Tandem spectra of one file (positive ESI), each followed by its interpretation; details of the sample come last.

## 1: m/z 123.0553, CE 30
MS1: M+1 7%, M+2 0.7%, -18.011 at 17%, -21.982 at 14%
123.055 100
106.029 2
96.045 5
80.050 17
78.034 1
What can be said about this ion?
Tentatively Nicotinamide, NC(=O)c1cccnc1 (C6H6N2O, [M+H]+). Likely class: Pyridines and derivatives. Elutes at 11.1 min.
Fragment ions: 78.034 C5H4N+ (CH3NO lost); 80.050 C5H6N+ (HNCO lost); 96.045 C5H6NO+ (HCN lost); 106.029 C6H4NO+ (NH3 lost); 123.055 C6H7N2O+ (precursor)
Ranked candidates for C6H6N2O [M+H]+: Nicotinamide, NC(=O)c1cccnc1: 0.65; something else: 0.35

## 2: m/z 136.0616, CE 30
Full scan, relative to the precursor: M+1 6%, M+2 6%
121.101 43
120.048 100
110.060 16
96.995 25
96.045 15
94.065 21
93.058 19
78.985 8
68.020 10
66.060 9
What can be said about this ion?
Composition C5H6N5+; not identified further. May be an in-source fragment. Some main peaks are unassigned, so the spectrum may be mixed. Elutes at 11.1 min.

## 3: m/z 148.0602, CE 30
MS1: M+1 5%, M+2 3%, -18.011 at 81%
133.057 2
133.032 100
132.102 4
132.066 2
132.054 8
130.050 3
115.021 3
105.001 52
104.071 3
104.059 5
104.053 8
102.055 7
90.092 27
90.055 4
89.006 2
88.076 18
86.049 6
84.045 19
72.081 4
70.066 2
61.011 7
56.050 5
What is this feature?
Composition C5H10NO4+; not identified further. Some main peaks are unassigned, so the spectrum may be mixed. Elutes at 11.1 min.

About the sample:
Organism: Mus musculus
MS platform: Thermo Q Exactive HF-X Orbitrap
Sample metadata: extract: acetonitrile/methanol/water 4/4/2; genotype: wild type; material: Liver; method: HILIC positive mode; treatment: fed (control)
Dataset: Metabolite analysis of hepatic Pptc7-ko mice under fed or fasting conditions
